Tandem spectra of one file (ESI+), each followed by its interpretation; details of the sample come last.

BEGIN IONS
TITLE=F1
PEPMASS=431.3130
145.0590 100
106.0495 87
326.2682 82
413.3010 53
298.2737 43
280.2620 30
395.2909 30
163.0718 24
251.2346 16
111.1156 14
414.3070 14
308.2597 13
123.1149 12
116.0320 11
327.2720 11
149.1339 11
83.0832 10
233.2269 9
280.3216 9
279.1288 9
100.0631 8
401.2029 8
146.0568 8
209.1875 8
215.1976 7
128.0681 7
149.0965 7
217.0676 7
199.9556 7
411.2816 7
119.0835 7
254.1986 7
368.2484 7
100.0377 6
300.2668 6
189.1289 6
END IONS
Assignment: Tentative composition C27H43O4+. A better scan would help confirm this. Some main peaks are unassigned, so the spectrum may be mixed. Observed at 287 s.

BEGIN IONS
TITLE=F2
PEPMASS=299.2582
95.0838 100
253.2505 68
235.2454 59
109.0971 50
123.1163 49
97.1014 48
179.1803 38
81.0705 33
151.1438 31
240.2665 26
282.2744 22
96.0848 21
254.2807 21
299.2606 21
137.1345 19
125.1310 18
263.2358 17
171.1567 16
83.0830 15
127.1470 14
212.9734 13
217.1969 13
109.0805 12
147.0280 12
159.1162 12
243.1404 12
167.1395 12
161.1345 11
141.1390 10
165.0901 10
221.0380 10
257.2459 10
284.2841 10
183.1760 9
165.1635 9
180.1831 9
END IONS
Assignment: Tentative composition C18H35O3+. A better scan would help confirm this. Some main peaks are unassigned, so the spectrum may be mixed. Observed at 283 s.

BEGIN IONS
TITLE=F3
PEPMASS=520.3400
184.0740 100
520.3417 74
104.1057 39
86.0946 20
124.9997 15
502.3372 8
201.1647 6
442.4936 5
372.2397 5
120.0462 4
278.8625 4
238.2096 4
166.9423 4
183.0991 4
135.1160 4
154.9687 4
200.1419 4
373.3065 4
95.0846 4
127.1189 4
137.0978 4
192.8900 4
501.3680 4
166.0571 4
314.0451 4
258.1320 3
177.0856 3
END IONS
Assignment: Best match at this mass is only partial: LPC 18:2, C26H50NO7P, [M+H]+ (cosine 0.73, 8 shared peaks). No formula scored well. By mass alone: 104.1057 C5H14NO+. Often a marker: 104.1057 (choline); isomers are possible. Observed at 275 s.

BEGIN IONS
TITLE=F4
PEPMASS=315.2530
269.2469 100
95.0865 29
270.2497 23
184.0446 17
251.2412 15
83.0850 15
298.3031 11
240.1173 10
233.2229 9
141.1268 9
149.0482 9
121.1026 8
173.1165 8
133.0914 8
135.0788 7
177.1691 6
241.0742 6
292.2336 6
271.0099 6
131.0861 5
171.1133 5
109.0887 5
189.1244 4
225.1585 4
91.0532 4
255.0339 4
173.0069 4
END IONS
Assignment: C18H35O4+; most likely C18H34O4 as [M+H]+. No structure assigned. (p = 0.86). Observed at 296 s.
Peaks:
  269.2469 = C17H33O2+ (loss of CH2O2)
  173.1165 = C9H17O3+
  141.1268 = C9H17O+
  135.0788 = C9H11O+
  91.0532 = C7H7+
  83.0850 = C6H11+
Ranked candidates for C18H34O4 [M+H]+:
  Octadecanedioic acid, O=C(O)CCCCCCCCCCCCCCCCC(=O)O, p=0.22
  none of these, p=0.78

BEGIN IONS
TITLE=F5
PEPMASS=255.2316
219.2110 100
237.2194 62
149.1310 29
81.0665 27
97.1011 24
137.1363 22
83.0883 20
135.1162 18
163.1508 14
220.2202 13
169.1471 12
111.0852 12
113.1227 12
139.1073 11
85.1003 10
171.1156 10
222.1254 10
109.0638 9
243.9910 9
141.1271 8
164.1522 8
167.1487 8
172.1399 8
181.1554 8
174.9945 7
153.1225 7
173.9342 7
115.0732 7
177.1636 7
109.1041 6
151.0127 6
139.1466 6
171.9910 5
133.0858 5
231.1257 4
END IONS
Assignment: Composition C16H31O2+; not identified further. Observed at 281 s.

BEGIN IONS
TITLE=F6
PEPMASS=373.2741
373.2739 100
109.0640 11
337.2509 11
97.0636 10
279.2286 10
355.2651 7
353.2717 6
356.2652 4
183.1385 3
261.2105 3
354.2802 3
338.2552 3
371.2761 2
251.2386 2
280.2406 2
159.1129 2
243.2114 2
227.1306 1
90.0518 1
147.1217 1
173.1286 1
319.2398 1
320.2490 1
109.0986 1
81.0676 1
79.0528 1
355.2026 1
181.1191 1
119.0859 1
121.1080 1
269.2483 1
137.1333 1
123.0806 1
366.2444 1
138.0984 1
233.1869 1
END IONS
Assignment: Composition C24H37O3+; not identified further. Observed at 295 s.

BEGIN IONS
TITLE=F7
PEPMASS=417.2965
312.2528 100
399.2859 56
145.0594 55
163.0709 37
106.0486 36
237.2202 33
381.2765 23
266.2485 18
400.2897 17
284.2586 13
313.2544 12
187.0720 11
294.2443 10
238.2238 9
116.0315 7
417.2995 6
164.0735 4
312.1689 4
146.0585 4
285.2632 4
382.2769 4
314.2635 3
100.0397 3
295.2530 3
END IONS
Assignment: Tentative composition C21H41N2O6+. A better scan would help confirm this. (p = 0.75). Observed at 271 s.
Peaks:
  312.2528 = C18H34NO3+
  237.2202 = C16H29O+
  163.0709 = C5H11N2O4+
  145.0594 = C5H9N2O3+
  106.0486 = C3H8NO3+

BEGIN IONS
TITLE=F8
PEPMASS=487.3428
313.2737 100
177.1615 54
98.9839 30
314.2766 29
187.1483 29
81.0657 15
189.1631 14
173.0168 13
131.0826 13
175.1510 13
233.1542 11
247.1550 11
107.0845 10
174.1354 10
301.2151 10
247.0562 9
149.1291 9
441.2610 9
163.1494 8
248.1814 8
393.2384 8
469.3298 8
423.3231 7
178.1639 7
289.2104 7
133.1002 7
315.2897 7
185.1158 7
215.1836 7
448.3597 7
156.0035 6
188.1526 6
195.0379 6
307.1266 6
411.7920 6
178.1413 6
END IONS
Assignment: Tentative composition C30H47O5+. Observed at 290 s.

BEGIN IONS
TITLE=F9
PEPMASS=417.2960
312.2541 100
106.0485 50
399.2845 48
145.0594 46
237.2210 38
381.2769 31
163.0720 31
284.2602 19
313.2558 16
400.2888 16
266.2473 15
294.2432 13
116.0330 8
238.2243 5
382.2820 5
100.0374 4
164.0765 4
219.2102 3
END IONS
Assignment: Tentative composition C21H41N2O6+. A better scan would help confirm this. Observed at 272 s.

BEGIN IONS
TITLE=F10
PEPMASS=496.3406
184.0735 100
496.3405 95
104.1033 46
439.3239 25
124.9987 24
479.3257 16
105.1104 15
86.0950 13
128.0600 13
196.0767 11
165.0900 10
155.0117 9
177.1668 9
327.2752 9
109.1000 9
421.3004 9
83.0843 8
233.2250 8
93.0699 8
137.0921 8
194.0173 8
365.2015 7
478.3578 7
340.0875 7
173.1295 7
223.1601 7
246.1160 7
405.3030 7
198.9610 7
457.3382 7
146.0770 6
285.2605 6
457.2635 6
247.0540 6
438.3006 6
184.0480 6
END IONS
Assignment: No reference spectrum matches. No formula scored well. By mass alone: 109.1000 C8H13+, 93.0699 C7H9+, 83.0843 C6H11+. Observed at 291 s.

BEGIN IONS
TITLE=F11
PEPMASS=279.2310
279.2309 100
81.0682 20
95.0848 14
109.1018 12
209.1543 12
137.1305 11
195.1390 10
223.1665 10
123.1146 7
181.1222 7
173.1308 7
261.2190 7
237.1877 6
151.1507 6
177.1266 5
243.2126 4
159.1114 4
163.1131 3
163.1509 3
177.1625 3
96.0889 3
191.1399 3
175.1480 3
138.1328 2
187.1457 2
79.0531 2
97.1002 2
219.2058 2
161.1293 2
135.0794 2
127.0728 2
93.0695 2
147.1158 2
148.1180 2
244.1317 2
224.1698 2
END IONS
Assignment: Composition C18H31O2+; not identified further. A better scan would help confirm this. Observed at 288 s.

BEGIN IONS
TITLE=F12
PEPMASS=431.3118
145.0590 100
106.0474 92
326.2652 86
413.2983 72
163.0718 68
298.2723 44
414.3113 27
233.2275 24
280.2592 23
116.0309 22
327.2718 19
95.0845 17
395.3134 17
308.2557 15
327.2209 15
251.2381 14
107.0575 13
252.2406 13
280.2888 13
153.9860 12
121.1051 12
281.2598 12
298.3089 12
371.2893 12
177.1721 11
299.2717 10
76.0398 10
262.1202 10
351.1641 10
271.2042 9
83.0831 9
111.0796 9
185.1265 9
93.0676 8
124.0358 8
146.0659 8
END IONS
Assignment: Tentative composition C22H43N2O6+. A better scan would help confirm this. Observed at 288 s.

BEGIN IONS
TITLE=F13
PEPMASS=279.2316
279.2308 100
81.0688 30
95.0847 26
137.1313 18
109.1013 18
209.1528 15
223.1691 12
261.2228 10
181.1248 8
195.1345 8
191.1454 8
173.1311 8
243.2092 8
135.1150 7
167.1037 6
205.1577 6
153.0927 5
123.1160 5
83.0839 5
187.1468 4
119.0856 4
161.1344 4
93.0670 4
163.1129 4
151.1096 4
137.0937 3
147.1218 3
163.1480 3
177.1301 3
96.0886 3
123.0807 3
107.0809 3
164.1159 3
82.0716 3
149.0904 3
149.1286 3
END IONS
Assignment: Composition C18H31O2+; not identified further. Likely class: Fatty Acyls. (p = 1.00). Observed at 289 s.
Peaks:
  279.2308 = precursor
  243.2092 = C18H27+ (loss of 2 H2O)
  223.1691 = C14H23O2+ (loss of C4H8)
  209.1528 = C13H21O2+ (loss of C5H10)
  205.1577 = C14H21O+ (loss of C4H10O)
  163.1480 = C12H19+
  137.1313 = C10H17+
  123.1160 = C9H15+
  123.0807 = C8H11O+
  119.0856 = C9H11+
  109.1013 = C8H13+
  95.0847 = C7H11+
  81.0688 = C6H9+

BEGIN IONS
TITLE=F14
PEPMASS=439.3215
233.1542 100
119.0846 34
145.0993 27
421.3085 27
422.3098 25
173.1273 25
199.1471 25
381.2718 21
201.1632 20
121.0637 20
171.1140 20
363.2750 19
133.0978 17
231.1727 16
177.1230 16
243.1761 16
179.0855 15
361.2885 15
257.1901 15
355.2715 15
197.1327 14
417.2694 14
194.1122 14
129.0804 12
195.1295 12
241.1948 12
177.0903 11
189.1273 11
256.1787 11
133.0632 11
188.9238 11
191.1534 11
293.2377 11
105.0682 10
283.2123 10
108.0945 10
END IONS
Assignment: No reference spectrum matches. No formula scored well. Losses from the precursor: H2O to 421.3085. By mass alone: 119.0846 C9H11+. Observed at 277 s.

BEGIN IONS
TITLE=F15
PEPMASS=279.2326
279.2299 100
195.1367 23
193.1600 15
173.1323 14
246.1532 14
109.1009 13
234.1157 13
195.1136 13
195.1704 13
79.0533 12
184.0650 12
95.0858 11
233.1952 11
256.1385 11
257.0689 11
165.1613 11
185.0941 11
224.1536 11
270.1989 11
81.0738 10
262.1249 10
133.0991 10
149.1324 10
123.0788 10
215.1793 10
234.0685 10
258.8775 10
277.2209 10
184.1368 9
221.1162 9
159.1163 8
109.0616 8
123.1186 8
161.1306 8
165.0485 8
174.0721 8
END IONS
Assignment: Tentative composition C18H31O2+. Some main peaks are unassigned, so the spectrum may be mixed. Observed at 270 s.

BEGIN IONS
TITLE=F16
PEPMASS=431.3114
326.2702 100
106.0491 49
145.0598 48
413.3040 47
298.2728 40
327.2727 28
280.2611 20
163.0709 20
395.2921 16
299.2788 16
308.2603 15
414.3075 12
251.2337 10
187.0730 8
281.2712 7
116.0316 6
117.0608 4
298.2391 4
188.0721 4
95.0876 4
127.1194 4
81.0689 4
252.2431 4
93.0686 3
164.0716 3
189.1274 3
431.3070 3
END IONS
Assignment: Tentative composition C22H43N2O6+. A better scan would help confirm this. Observed at 286 s.

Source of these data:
Species: Homo sapiens
MS platform: maXis
Sample: method: reverse phase C18, ESI positive, maXis II; material: feces; extract: methanol-water (1:1); clinical group: healthy
Title: twin study
Keywords: fecal, NAFLD, twins
